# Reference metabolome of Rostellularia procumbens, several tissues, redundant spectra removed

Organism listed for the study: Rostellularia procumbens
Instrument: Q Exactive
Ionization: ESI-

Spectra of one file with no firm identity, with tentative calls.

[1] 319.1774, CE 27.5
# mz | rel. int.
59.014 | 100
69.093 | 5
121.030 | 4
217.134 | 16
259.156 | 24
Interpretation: Tentative formulas, best first: C16H23N4O3- (score 0.89, explains 77%). If right, neutral C16H24N4O3, [M-H]-. Under C16H23N4O3-: assigned ions: 259.156 C14H19N4O-, 217.134 C13H17N2O-, 59.014 C2H3O2-. Neutral losses: C2H4O2 to 259.156.

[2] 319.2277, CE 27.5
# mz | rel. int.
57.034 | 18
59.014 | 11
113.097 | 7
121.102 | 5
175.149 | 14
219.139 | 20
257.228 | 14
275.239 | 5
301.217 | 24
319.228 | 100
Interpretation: A weak lead: FA 20:4;O, C20H32O3, [M-H]-.
Peaks:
- 319.228: C20H31O3- precursor
- 301.217: C20H29O2-
- 275.239: C19H31O-
- 257.228: C19H29-
- 219.139: C14H19O2-
- 175.149: C13H19-
- 121.102: C9H13-
- 113.097: C7H13O-
- 59.014: C2H3O2-
- 57.034: C3H5O-

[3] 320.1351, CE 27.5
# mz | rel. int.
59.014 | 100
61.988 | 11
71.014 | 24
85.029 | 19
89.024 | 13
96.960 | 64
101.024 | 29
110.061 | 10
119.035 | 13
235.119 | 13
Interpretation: Small ions: 119.035 C4H7O4-, 110.061 C6H8NO-, 101.024 C4H5O3-, 89.024 C3H5O3-, 85.029 C4H5O2-, 71.014 C3H3O2-, 59.014 C2H3O2-.

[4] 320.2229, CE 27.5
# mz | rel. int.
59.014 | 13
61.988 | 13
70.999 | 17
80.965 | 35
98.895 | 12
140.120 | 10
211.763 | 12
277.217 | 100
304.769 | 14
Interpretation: Tentative composition C19H30NO3-.
Peaks:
- 277.217: C18H29O2-
- 59.014: C2H3O2-

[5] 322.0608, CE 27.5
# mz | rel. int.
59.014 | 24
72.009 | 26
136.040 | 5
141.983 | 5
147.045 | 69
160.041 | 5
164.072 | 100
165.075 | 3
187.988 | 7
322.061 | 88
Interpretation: Tentative formulas, best first: C11H16NO8S- (score 0.59, explains 93%). If right, neutral C11H17NO8S, [M-H]-. Under C11H16NO8S-: fragment formulas: 187.988 C2H6NO7S-, 164.072 C9H10NO2-, 160.041 C9H6NO2-, 147.045 C9H7O2-, 141.983 CH4NO5S-, 136.040 C7H6NO2-, 72.009 C2H2NO2-, 59.014 C2H3O2-.

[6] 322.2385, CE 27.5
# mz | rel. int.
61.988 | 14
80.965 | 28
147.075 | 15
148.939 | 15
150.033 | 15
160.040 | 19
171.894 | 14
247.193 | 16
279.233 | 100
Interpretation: Tentative composition C19H32NO3-.
Peaks:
- 279.233: C18H31O2-
- 150.033: C8H6O3-•

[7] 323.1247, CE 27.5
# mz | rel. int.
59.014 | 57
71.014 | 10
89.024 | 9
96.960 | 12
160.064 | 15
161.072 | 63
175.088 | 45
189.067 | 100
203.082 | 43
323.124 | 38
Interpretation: Likely Quinoxalinedione + 2Methyl +, Cc1cc2[nH]c(=O)c(=O)n(CC(O)C(O)C(O)CO)c2cc1C (C15H20N2O6, [M-H]-).
Structure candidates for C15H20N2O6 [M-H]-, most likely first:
- Quinoxalinedione + 2Methyl +, Cc1cc2[nH]c(=O)c(=O)n(CC(O)C(O)C(O)CO)c2cc1C, p=0.83
- something else, p=0.17
Peaks:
- 323.124: C15H19N2O6- precursor
- 203.082: C11H11N2O2- (piece *Cn1c(=O)c(=O)[nH]c2cc(C)c(C)cc21)
- 189.067: C10H9N2O2- (piece *n1c(=O)c(=O)[nH]c2cc(C)c(C)cc21)
- 175.088: C10H11N2O-
- 161.072: C9H9N2O-
- 160.064: C9H8N2O-•
- 89.024: C3H5O3-
- 71.014: C3H3O2-
- 59.014: C2H3O2-

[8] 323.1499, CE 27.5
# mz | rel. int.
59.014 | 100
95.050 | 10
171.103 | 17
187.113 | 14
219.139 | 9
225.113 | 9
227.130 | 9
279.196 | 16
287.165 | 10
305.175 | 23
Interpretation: Likely formula C17H24O6 ([M-H]-, ion C17H23O6-).
Peaks:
- 227.130: C12H19O4-
- 225.113: C12H17O4-
- 219.139: C14H19O2-
- 187.113: C13H15O-
- 171.103: C9H15O3-
- 95.050: C6H7O-
- 59.014: C2H3O2-

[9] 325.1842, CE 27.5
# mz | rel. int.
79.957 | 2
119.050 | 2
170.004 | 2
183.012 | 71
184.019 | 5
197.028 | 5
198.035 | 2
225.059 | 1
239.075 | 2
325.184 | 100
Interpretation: Tentatively 4-dodecan-6-ylbenzenesulfonic acid, CCCCCCC(CCCCC)c1ccc(S(=O)(=O)O)cc1 or a related isomer (C18H30O3S, [M-H]-).
Structure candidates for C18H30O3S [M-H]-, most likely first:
- 4-dodecan-3-ylbenzenesulfonic acid, CCCCCCCCCC(CC)c1ccc(S(=O)(=O)O)cc1, p=0.30
- 4-dodecan-2-ylbenzenesulfonic acid, CCCCCCCCCCC(C)c1ccc(S(=O)(=O)O)cc1, p=0.09
- 4-dodecan-6-ylbenzenesulfonic acid, CCCCCCC(CCCCC)c1ccc(S(=O)(=O)O)cc1, p=0.03
- 4-(4,6,8-trimethylnonan-3-yl)benzenesulfonic acid, CCC(c1ccc(S(=O)(=O)O)cc1)C(C)CC(C)CC(C)C, p=0.03
- something else, p=0.55
Peaks:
- 325.184: C18H29O3S- precursor
- 197.028: C9H9O3S-
- 183.012: C8H7O3S-

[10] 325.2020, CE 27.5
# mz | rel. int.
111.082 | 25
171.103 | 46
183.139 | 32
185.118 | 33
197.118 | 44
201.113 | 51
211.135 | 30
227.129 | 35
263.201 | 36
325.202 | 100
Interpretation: A weak lead: FA 18:3;O3, C18H30O5, [M-H]-.
Peaks:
- 325.202: C18H29O5- precursor
- 227.129: C12H19O4-
- 211.135: C12H19O3-
- 201.113: C10H17O4-
- 197.118: C11H17O3-
- 185.118: C10H17O3-
- 183.139: C11H19O2-
- 171.103: C9H15O3-
- 111.082: C7H11O-

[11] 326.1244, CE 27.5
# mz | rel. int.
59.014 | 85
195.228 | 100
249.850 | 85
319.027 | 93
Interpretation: Tentative composition C15H20NO7-. Much of the strong signal is not assigned to this ion.

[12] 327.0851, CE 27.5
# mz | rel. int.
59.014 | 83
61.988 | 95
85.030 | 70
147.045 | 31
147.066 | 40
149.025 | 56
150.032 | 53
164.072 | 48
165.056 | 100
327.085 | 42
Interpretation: Small ions: 147.066 C6H11O4-, 85.030 C4H5O2-, 59.014 C2H3O2-.

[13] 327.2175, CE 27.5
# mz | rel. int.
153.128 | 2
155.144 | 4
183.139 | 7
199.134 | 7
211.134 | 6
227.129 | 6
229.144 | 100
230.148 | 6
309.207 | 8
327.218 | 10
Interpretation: Likely formula C18H32O5 ([M-H]-, ion C18H31O5-).
Peaks:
- 327.218: C18H31O5- precursor
- 309.207: C18H29O4-
- 229.144: C12H21O4-
- 227.129: C12H19O4-
- 211.134: C12H19O3-
- 199.134: C11H19O3-
- 183.139: C11H19O2-

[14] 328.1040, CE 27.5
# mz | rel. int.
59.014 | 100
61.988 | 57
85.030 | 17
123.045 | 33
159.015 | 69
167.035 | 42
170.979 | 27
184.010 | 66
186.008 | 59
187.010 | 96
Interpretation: Tentative composition C14H18NO8-.
Peaks:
- 184.010: C3H6NO8-
- 167.035: C8H7O4-
- 159.015: C2H7O8-
- 123.045: C7H7O2-
- 85.030: C4H5O2-
- 59.014: C2H3O2-

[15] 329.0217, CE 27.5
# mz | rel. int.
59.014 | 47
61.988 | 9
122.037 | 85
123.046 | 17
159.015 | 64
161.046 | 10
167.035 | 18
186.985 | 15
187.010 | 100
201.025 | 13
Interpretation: Small ions: 123.046 C7H7O2-, 59.014 C2H3O2-.

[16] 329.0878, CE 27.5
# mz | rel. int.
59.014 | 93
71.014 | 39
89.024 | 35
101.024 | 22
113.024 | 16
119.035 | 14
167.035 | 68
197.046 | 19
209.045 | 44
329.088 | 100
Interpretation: Tentatively COc1cc(C(=O)OCC2OC(O)C(O)C(O)C2O)ccc1O or a related isomer (C14H18O9, [M-H]-).
Structure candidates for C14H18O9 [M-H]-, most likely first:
- COc1cc(C(=O)OCC2OC(O)C(O)C(O)C2O)ccc1O, p=0.32
- something else, p=0.68
Peaks:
- 329.088: C14H17O9- precursor
- 209.045: C10H9O5-
- 197.046: C9H9O5-
- 167.035: C8H7O4-
- 119.035: C4H7O4-
- 113.024: C5H5O3-
- 101.024: C4H5O3-
- 89.024: C3H5O3-
- 71.014: C3H3O2-
- 59.014: C2H3O2-

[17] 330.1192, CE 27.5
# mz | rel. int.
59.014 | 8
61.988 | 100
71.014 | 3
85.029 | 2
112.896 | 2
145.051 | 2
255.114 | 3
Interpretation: Tentative composition C14H20NO8-.
Peaks:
- 59.014: C2H3O2-

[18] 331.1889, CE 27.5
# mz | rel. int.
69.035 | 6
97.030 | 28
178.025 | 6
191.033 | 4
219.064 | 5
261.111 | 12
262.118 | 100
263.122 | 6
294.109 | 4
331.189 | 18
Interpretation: Small ions: 97.030 C5H5O2-, 69.035 C4H5O-.

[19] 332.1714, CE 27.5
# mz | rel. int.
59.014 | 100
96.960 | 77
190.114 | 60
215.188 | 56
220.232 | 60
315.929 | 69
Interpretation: Tentative composition C15H26NO7-. Much of the strong signal is not assigned to this ion.

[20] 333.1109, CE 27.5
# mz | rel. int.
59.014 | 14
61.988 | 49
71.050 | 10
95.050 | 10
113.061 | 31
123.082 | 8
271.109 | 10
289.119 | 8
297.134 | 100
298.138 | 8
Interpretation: Tentative composition C15H22ClO6-.
Peaks:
- 297.134: C15H21O6-
- 123.082: C8H11O-
- 113.061: C6H9O2-
- 95.050: C6H7O-
- 71.050: C4H7O-
- 59.014: C2H3O2-

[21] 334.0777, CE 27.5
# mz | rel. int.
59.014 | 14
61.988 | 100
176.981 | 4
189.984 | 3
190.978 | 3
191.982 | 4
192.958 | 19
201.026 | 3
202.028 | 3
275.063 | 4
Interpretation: Tentative composition C12H16NO10-.
Peaks:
- 59.014: C2H3O2-

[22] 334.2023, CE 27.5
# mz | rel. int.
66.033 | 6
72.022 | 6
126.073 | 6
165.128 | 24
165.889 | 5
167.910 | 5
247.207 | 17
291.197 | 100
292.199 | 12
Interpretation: Tentative composition C19H28NO4-.
Peaks:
- 291.197: C18H27O3-
- 247.207: C17H27O-
- 165.128: C11H17O-

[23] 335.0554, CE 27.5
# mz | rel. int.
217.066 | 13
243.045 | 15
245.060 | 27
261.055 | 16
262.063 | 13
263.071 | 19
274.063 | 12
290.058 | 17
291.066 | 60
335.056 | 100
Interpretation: Tentative composition C19H11O6-.
Peaks:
- 335.056: C19H11O6- precursor
- 291.066: C18H11O4-
- 290.058: C18H10O4-•
- 274.063: C18H10O3-•
- 263.071: C17H11O3-
- 262.063: C17H10O3-•
- 261.055: C17H9O3-
- 245.060: C17H9O2-
- 217.066: C16H9O-

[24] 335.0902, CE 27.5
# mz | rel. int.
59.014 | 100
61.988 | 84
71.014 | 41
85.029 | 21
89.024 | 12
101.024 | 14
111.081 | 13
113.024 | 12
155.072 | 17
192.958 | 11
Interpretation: Tentative composition C14H20ClO7-.
Peaks:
- 155.072: C8H11O3-
- 113.024: C5H5O3-
- 111.081: C7H11O-
- 101.024: C4H5O3-
- 89.024: C3H5O3-
- 85.029: C4H5O2-
- 71.014: C3H3O2-
- 59.014: C2H3O2-

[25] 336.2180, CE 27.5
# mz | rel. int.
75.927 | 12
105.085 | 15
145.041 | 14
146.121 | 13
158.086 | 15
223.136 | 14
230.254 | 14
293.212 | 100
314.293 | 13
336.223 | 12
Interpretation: Tentative composition C19H30NO4-.
Peaks:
- 293.212: C18H29O3-
- 223.136: C16H17N-•

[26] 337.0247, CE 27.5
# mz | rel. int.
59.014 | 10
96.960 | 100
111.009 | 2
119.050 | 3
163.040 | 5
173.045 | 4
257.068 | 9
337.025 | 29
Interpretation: Tentative formulas, best first: C12H9N4O6S- (score 0.82, explains 93%). If right, neutral C12H10N4O6S, [M-H]-. Under C12H9N4O6S-: fragments: 257.068 C12H9N4O3-, 163.040 C9H7O3-, 96.960 HO4S-, 59.014 C2H3O2-.

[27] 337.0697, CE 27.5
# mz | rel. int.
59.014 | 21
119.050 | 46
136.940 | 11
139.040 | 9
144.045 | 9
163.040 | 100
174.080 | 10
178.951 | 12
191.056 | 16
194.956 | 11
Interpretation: Small ions: 139.040 C7H7O3-, 59.014 C2H3O2-.

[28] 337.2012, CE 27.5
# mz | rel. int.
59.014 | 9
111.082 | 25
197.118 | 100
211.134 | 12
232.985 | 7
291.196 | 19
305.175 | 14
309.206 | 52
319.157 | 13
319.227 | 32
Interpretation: Neutral losses: CO to 309.206, CH4O to 305.175, CH2O2 to 291.196. Small ions: 111.082 C7H11O-, 59.014 C2H3O2-.

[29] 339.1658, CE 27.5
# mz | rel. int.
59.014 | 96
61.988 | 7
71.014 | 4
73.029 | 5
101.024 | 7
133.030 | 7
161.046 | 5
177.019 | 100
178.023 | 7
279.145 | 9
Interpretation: Small ions: 101.024 C4H5O3-, 73.029 C3H5O2-, 59.014 C2H3O2-.

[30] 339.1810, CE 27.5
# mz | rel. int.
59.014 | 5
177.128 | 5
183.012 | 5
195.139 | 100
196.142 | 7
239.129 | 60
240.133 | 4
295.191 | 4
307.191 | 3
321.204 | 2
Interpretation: Likely formula C18H28O6 ([M-H]-, ion C18H27O6-).
Peaks:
- 239.129: C13H19O4-
- 195.139: C12H19O2-
- 177.128: C12H17O-
- 59.014: C2H3O2-

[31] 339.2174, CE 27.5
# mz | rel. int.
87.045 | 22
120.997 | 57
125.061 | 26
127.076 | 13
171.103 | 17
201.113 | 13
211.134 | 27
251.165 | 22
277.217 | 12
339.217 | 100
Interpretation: Likely formula C19H32O5 ([M-H]-, ion C19H31O5-).
Peaks:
- 339.217: C19H31O5- precursor
- 277.217: C18H29O2-
- 251.165: C15H23O3-
- 211.134: C12H19O3-
- 201.113: C10H17O4-
- 171.103: C9H15O3-
- 127.076: C7H11O2-
- 125.061: C7H9O2-
- 87.045: C4H7O2-

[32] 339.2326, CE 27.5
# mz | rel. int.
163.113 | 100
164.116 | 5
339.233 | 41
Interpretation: Likely 2,2`-Methylenebis(6-tert-butyl-p-cresol), Cc1cc(Cc2cc(C)cc(C(C)(C)C)c2O)c(O)c(C(C)(C)C)c1 (C23H32O2, [M-H]-).
Structure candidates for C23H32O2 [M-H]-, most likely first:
- 2,2`-Methylenebis(6-tert-butyl-p-cresol), Cc1cc(Cc2cc(C)cc(C(C)(C)C)c2O)c(O)c(C(C)(C)C)c1, p=0.88
- something else, p=0.12
Peaks:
- 339.233: C23H31O2- precursor
- 163.113: C11H15O- (piece *c1cc(C)cc(C(C)(C)C)c1O)

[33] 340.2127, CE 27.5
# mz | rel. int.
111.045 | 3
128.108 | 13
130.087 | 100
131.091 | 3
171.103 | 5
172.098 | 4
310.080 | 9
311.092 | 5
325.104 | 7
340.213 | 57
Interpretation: Tentative composition C18H30NO5-.
Peaks:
- 340.213: C18H30NO5- precursor
- 172.098: C8H14NO3-
- 171.103: C9H15O3-
- 130.087: C6H12NO2-
- 128.108: C7H14NO-

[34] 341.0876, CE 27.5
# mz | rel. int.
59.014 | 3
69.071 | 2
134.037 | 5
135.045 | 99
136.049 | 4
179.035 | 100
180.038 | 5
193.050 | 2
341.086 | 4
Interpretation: Likely Caffeic acid 3-glucoside, O=C(O)C=Cc1ccc(O)c(OC2OC(CO)C(O)C(O)C2O)c1 or a close isomer (C15H18O9, [M-H]-).
Structure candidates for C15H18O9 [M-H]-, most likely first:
- Glucocaffeic acid, O=C(O)C=Cc1ccc(OC2OC(CO)C(O)C(O)C2O)c(O)c1, p=0.10
- Caffeic acid hexoside, O=C(C=Cc1ccc(O)c(O)c1)OC1OC(CO)C(O)C(O)C1O, p=0.10
- Caffeic acid 3-glucoside, O=C(O)C=Cc1ccc(O)c(OC2OC(CO)C(O)C(O)C2O)c1, p=0.06
- something else, p=0.74
Peaks:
- 341.086: C15H17O9- precursor
- 179.035: C9H7O4-
- 135.045: C8H7O2-
